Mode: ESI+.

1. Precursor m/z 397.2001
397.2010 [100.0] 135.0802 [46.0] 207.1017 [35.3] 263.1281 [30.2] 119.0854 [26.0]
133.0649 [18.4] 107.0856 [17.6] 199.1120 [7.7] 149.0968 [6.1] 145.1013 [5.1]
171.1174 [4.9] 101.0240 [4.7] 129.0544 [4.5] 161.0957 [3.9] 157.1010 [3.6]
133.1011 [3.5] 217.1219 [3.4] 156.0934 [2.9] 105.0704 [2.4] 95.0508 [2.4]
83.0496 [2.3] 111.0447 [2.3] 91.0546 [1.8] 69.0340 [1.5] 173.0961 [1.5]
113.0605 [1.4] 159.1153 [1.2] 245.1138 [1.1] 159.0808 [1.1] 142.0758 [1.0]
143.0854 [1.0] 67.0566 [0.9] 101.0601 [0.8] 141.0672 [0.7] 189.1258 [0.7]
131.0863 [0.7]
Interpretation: Tentative composition C24H29O5+. It comes off at 1.2 min.
Ranked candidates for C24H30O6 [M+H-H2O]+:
  0.10 Dimethyldibenzylidene sorbitol, Cc1ccc(C2OC3COC(c4ccc(C)c(C)c4)OC3C(C(O)CO)O2)cc1C
  0.03 Cc1cc(C)cc(C2OC3COC(c4cc(C)cc(C)c4)OC3C(C(O)CO)O2)c1
  0.87 none of these
Assigned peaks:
  83.0496 = C5H7O+
  101.0240 = C4H5O3+
  105.0704 = C8H9+
  107.0856 = C8H11+
  111.0447 = C6H7O2+
  119.0854 = C9H11+
  129.0544 = C6H9O3+
  133.0649 = C9H9O+
  133.1011 = C10H13+
  135.0802 = C9H11O+
  145.1013 = C11H13+
  149.0968 = C10H13O+
  157.1010 = C12H13+
  161.0957 = C11H13O+
  171.1174 = C13H15+
  199.1120 = C14H15O+
  207.1017 = C12H15O3+
  217.1219 = C14H17O2+
  263.1281 = C15H19O4+
  397.2010 = precursor

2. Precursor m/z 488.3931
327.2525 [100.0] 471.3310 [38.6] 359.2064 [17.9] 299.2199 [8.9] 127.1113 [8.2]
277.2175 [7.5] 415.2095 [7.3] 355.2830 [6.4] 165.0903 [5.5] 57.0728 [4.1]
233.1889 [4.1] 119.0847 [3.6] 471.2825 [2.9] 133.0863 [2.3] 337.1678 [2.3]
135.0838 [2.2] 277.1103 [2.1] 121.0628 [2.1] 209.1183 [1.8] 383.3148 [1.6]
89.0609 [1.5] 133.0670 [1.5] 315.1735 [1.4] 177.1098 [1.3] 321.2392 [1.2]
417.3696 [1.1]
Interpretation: Tentative composition C27H54NO6+. It comes off at 1.1 min.
Assigned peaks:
  127.1113 = C8H15O+
  165.0903 = C10H13O2+
  233.1889 = C16H25O+
  299.2199 = C17H31O4+
  327.2525 = C19H35O4+
  355.2830 = C21H39O4+

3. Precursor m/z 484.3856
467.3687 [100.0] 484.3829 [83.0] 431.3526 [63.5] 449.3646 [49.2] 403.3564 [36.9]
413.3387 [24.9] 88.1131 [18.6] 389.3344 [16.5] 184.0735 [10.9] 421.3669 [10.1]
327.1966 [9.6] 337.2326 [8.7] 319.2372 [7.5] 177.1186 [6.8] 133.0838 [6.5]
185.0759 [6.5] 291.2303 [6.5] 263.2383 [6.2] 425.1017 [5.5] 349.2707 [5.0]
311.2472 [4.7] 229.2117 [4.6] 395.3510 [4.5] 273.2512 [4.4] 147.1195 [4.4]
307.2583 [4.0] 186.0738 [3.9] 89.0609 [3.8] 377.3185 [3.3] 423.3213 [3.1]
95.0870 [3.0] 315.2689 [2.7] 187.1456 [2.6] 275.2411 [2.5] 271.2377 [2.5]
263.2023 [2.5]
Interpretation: Tentative composition C24H54NO8+. This scan alone may not settle the call. Much of the strong signal is not assigned to this ion. It comes off at 1.2 min.

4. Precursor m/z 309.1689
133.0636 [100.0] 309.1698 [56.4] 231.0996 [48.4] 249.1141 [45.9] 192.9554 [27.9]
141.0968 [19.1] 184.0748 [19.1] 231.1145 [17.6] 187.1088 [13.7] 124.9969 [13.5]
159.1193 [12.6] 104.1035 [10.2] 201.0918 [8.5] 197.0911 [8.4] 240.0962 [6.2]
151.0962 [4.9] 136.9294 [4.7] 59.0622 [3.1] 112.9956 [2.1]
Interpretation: Tentative composition C17H25O5+. This scan alone may not settle the call. It comes off at 1.3 min.

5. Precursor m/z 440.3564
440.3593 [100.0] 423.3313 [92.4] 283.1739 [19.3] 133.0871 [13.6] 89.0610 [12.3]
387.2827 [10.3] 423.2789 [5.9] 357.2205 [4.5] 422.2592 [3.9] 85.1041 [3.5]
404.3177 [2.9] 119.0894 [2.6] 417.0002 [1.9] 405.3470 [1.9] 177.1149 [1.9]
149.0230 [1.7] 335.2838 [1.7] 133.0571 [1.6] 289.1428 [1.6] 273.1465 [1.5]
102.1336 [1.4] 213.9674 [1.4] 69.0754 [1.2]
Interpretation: Ion C22H50NO7+, likely [M+NH4]+ of C22H46O7; structure open. This scan alone may not settle the call. It comes off at 1.2 min.
Ranked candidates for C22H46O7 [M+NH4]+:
  0.45 CCCCCCCCCCOCCOCCOCCOCCOCCOCCO
  0.03 CC(C)CCCCCCCOCCOCCOCCOCCOCCOCCO
  0.03 CCCCCC(CCC)COCCOCCOCCOCCOCCOCCO
  0.49 none of these
Assigned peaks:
  133.0871 = C6H13O3+
  283.1739 = C12H27O7+
  423.3313 = C22H47O7+ (NH3 lost)
  440.3593 = precursor

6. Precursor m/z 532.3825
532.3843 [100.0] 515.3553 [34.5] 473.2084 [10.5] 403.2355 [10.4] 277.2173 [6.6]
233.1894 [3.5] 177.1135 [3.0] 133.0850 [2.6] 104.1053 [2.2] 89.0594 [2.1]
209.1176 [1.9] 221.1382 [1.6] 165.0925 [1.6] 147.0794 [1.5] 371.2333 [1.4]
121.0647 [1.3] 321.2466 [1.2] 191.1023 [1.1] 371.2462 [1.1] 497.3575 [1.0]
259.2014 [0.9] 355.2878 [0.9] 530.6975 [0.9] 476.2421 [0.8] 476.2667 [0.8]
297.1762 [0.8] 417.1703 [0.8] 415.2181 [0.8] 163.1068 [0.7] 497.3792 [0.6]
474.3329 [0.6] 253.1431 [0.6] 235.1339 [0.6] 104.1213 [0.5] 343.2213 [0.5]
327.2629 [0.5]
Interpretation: [M+NH4]+ of C28H50O8, probably CC(C)(C)CC(C)(C)c1ccc(OCCOCCOCCOCCOCCOCCOCCO)cc1. Class: Benzene and substituted derivatives. It comes off at 1.2 min.
Ranked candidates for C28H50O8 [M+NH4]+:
  0.71 CC(C)(C)CC(C)(C)c1ccc(OCCOCCOCCOCCOCCOCCOCCO)cc1
  0.03 CCCCCC(C)(C)c1ccc(OCCOCCOCCOCCOCCOCCOCCO)cc1
  0.26 none of these
Assigned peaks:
  209.1176 = C12H17O3+
  233.1894 = C16H25O+ (piece *CCOc1ccc(C(C)(C)CC(C)(C)C)cc1)
  277.2173 = C18H29O2+ (piece *CCOCCOc1ccc(C(C)(C)CC(C)(C)C)cc1)
  403.2355 = C20H35O8+ (piece *c1ccc(OCCOCCOCCOCCOCCOCCOCCO)cc1)
  515.3553 = C28H51O8+ (NH3 lost)
  532.3843 = precursor

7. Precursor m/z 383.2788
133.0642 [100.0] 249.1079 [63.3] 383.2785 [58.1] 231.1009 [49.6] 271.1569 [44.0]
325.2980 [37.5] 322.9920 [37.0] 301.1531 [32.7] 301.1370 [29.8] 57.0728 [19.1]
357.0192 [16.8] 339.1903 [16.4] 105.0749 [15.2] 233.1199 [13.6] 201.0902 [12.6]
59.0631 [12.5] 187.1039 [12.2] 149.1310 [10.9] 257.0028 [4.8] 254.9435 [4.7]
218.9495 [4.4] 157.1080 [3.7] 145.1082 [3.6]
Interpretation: The ion is C22H39O5+. This ion alone may not settle the call. It comes off at 1.2 min.

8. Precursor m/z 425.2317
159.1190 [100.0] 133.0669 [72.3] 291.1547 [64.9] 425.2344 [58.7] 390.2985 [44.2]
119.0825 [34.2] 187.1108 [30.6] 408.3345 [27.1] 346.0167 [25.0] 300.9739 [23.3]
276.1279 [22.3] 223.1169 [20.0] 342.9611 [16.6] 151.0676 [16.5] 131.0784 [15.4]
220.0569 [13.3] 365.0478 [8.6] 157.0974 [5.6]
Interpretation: Tentative composition C26H33O5+. This scan alone may not settle the call. It comes off at 1.1 min.

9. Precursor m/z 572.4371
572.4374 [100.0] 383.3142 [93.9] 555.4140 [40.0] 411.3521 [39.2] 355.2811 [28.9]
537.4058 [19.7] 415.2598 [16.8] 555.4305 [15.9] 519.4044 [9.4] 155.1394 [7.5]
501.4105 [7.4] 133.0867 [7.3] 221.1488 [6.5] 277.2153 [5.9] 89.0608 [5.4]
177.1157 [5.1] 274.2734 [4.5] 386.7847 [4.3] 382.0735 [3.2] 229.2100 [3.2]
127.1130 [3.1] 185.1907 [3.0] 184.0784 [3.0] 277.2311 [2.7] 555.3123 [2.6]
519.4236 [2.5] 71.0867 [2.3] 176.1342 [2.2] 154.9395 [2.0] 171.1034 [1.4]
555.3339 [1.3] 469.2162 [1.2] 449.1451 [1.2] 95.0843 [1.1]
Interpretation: Tentative composition C28H62NO10+. The call may need more than this one scan. It comes off at 1.2 min.

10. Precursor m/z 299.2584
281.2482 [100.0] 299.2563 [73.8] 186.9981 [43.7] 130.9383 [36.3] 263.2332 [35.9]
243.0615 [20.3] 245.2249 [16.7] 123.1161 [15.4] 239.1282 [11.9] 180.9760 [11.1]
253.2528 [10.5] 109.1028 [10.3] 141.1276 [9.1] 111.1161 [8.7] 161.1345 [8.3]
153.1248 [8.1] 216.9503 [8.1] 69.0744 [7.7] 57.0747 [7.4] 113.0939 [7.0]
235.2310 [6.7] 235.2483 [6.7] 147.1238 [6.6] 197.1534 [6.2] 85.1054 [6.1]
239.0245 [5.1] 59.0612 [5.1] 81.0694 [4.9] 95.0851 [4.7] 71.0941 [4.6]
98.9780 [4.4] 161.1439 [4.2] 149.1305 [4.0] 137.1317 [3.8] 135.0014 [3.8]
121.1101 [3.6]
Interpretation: The ion is C18H35O3+. This scan alone may not settle the call. It comes off at 1.1 min.

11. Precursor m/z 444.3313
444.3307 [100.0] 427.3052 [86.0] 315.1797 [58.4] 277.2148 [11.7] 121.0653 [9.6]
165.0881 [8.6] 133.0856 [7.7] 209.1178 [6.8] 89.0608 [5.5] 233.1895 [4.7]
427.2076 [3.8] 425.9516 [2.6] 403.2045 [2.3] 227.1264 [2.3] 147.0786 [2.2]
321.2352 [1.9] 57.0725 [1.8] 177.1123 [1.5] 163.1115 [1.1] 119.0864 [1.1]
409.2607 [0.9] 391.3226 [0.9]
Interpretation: [M+NH4]+ of C24H42O6, probably CC(C)(C)CC(C)(C)c1ccc(OCCOCCOCCOCCOCCO)cc1. Class: Benzene and substituted derivatives. It comes off at 1.2 min.
Ranked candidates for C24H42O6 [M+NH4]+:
  0.77 CC(C)(C)CC(C)(C)c1ccc(OCCOCCOCCOCCOCCO)cc1
  0.23 none of these
Assigned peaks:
  121.0653 = C8H9O+
  209.1178 = C12H17O3+
  233.1895 = C16H25O+ (piece *CCOc1ccc(C(C)(C)CC(C)(C)C)cc1)
  315.1797 = C16H27O6+ (piece *c1ccc(OCCOCCOCCOCCOCCO)cc1)
  427.3052 = C24H43O6+ (NH3 lost)
  444.3307 = precursor

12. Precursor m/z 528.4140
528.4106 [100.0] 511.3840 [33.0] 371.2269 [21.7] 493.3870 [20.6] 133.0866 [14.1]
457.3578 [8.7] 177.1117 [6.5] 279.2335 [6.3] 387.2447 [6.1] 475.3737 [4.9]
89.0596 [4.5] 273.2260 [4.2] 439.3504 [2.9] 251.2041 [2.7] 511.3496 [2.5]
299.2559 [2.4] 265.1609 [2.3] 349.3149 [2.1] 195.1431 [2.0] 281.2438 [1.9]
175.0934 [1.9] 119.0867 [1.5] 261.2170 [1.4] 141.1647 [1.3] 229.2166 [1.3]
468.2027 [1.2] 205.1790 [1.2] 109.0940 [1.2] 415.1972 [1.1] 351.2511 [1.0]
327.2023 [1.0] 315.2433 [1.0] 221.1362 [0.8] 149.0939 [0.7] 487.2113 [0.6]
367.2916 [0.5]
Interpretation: [M+NH4]+ of C26H54O9; a weak lead is CCCCCCCCCCOCCOCCOCCOCCOCCOCCOCCOCCO or something close to it. It comes off at 1.1 min.
Ranked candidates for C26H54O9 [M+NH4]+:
  0.56 CCCCCCCCCCOCCOCCOCCOCCOCCOCCOCCOCCO
  0.03 CC(C)CCCCCCCOCCOCCOCCOCCOCCOCCOCCOCCO
  0.41 none of these
Assigned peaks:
  89.0596 = C4H9O2+
  119.0867 = C9H11+
  133.0866 = C6H13O3+
  141.1647 = C10H21+
  177.1117 = C8H17O4+
  279.2335 = C18H31O2+
  371.2269 = C16H35O9+
  511.3840 = C26H55O9+ (NH3 lost)
  528.4106 = precursor

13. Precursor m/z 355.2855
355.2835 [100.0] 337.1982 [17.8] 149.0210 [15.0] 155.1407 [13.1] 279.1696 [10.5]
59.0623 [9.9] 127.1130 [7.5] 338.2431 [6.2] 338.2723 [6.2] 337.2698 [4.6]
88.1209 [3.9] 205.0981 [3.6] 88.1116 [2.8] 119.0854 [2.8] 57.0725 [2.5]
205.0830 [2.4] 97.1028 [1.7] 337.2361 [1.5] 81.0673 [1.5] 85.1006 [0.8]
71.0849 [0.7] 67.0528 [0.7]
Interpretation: Tentative composition C21H39O4+. The call may need more than this one scan. It comes off at 1.1 min.

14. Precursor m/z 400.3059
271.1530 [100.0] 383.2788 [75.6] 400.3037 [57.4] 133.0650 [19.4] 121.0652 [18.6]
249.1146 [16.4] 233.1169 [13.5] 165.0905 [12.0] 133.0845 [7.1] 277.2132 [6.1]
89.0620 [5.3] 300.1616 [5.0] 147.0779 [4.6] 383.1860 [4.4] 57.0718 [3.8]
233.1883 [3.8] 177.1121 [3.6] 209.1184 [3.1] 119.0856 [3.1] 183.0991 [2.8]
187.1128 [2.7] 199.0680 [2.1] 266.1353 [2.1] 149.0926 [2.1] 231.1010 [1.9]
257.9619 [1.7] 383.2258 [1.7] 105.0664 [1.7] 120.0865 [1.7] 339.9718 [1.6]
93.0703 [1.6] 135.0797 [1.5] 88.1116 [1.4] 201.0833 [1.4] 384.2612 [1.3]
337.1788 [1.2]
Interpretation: [M+NH4]+ of C22H38O5; best candidate, uncertain: Triton X-45(n=4), CC(C)(C)CC(C)(C)c1ccc(OCCOCCOCCOCCO)cc1. Class: Benzene and substituted derivatives. It comes off at 1.2 min.
Ranked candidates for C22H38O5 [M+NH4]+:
  0.67 Triton X-45(n=4), CC(C)(C)CC(C)(C)c1ccc(OCCOCCOCCOCCO)cc1
  0.03 CCCCCC(C)(C)c1ccc(OCCOCCOCCOCCO)cc1
  0.30 none of these
Assigned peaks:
  121.0652 = C8H9O+
  133.0650 = C9H9O+
  165.0905 = C10H13O2+
  271.1530 = C14H23O5+
  383.2788 = C22H39O5+ (NH3 lost)
  400.3037 = precursor

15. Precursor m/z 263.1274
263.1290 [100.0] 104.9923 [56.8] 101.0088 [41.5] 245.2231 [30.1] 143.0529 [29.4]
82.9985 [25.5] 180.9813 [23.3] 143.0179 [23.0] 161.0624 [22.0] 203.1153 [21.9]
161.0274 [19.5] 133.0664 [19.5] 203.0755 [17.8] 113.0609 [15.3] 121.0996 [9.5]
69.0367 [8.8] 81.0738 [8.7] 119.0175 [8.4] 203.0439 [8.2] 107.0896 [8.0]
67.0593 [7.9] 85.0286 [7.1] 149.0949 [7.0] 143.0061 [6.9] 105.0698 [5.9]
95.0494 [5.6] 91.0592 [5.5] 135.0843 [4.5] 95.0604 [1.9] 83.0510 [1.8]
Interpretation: Tentative composition C15H19O4+. The call may need more than this one scan. Much of the strong signal is not assigned to this ion. It comes off at 1.2 min.

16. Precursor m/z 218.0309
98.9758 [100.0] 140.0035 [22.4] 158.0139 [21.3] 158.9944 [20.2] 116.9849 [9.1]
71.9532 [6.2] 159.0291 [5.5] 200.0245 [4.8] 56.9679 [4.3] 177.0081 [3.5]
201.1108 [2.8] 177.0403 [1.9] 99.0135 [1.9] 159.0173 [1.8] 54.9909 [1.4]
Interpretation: Probably not a sample metabolite as such: calcium adduct ion, CaC6H12NO5+. It comes off at 1.1 min.

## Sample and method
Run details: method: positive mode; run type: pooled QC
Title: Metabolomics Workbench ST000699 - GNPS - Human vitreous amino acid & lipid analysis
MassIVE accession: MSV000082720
